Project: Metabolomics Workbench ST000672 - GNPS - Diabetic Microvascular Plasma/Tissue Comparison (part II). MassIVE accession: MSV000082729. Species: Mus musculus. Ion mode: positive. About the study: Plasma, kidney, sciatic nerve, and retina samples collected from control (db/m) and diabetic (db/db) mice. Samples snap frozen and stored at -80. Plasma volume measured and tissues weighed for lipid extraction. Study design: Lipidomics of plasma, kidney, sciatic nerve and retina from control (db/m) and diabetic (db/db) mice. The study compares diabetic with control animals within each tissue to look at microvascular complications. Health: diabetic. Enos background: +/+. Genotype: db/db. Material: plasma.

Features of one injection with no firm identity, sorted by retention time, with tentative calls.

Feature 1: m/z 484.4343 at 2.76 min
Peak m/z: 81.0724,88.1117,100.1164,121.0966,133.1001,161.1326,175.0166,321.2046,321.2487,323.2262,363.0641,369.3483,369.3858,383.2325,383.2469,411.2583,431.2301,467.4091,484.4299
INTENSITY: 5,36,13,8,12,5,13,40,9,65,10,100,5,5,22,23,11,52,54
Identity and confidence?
Losses from the precursor: NH3 to 467.4091. Low-mass fragments fit 121.0966 C4H13N2O2+, 88.1117 C5H14N+. No formula scored well. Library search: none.

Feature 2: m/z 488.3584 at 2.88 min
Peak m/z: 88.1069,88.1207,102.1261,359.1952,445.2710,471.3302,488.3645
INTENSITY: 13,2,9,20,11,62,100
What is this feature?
Formula candidates: C26H50NO7+ (score 0.56, explains 52%). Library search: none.

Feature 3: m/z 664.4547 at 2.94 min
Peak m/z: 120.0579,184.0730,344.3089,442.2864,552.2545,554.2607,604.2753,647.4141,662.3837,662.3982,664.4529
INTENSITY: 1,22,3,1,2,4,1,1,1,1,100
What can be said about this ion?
Likely formula C34H66NO9P ([M+H]+, ion C34H67NO9P+). Likely class: Glycerophospholipids.
Peaks:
  664.4529 precursor
  184.0730 C5H15NO4P+

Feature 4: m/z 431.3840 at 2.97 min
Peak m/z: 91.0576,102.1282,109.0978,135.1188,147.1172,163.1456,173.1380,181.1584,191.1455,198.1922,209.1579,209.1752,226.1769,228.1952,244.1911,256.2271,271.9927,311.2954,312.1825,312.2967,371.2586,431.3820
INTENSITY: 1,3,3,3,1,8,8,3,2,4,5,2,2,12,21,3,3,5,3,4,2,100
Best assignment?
Low-mass fragments fit 147.1172 C11H15+, 102.1282 C6H16N+. No formula scored well. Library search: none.

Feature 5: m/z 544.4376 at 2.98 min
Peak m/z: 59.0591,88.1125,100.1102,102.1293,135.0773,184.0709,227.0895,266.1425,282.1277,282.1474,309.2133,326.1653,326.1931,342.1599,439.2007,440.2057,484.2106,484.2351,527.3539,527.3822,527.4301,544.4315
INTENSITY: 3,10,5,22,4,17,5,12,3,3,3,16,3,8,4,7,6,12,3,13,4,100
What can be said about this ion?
Low-mass fragments fit 88.1125 C5H14N+. No formula scored well. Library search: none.

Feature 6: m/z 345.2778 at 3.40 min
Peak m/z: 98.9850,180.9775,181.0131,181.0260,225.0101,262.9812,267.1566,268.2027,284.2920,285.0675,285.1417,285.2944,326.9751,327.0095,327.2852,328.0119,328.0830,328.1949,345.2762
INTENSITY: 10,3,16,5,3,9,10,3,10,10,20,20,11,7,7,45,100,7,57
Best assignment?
Composition C21H38NaO2+; not identified further. This ion alone may not settle the call. Much of the strong signal is not assigned to this ion.

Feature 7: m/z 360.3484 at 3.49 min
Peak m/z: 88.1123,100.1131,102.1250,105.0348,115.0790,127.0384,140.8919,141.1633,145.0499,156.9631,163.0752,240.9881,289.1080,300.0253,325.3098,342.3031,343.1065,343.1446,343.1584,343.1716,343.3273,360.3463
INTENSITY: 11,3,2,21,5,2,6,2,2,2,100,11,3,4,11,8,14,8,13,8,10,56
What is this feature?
Composition C21H46NO3+; not identified further. A better scan would help confirm this.

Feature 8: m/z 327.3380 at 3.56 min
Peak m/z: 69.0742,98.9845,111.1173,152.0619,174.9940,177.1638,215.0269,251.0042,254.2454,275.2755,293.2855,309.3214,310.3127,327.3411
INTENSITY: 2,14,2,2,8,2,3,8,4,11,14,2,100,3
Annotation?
Ion formula probably C20H43N2O+. This ion alone may not settle the call.
Peaks:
  327.3411 precursor
  310.3127 C20H40NO+ loss of NH3

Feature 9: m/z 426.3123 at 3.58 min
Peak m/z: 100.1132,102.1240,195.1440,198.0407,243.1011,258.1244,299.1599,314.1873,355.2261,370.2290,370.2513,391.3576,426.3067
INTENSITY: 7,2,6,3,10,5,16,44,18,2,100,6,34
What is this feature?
Losses from the precursor: C4H8 to 370.2513. Low-mass fragments fit 100.1132 C6H14N+. Formula candidates: C26H40N3O2+ (score 0.24, explains 68%). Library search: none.

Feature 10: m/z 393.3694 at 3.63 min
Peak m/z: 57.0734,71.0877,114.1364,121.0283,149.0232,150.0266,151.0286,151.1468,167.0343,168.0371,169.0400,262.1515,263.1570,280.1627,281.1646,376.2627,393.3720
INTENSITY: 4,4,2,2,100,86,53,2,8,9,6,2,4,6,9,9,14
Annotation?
Ion formula probably C21H49N2O4+. This ion alone may not settle the call.

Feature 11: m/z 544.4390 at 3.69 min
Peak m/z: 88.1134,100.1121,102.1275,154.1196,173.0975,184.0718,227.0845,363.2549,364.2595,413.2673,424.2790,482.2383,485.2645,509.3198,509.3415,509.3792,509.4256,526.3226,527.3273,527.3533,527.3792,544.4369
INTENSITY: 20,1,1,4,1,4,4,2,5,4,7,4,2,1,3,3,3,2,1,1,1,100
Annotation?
Low-mass fragments fit 102.1275 C6H16N+, 100.1121 C6H14N+. No formula scored well. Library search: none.

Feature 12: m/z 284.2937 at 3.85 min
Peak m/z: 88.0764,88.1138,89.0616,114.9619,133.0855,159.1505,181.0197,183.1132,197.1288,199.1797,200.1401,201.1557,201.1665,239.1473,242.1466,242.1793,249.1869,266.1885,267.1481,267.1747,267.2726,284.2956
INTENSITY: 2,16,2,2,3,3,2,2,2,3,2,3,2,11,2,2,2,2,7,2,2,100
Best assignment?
Ion formula probably C18H38NO+. A better scan would help confirm this.

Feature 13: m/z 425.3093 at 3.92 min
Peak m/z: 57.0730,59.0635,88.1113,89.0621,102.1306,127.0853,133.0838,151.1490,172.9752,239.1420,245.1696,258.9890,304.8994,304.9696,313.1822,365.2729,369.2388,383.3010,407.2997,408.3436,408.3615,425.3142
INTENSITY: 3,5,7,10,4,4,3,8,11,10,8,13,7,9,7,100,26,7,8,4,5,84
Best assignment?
Low-mass fragments fit 151.1490 C11H19+, 88.1113 C5H14N+. No formula scored well. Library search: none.

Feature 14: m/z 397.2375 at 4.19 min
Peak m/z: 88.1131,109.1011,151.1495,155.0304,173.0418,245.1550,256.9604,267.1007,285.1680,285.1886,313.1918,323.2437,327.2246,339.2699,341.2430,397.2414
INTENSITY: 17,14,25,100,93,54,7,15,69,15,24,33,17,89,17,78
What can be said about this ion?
Low-mass fragments fit 109.1011 C8H13+, 88.1131 C5H14N+. No formula scored well. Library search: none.

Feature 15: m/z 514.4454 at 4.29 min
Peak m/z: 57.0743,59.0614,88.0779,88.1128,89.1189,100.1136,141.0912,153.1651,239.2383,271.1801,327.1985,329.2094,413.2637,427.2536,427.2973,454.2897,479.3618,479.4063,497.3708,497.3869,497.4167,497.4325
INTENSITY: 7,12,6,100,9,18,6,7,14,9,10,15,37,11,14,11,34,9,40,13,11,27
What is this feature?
Low-mass fragments fit 153.1651 C11H21+, 88.1128 C5H14N+, 59.0614 C2H7N2+. No formula scored well. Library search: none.
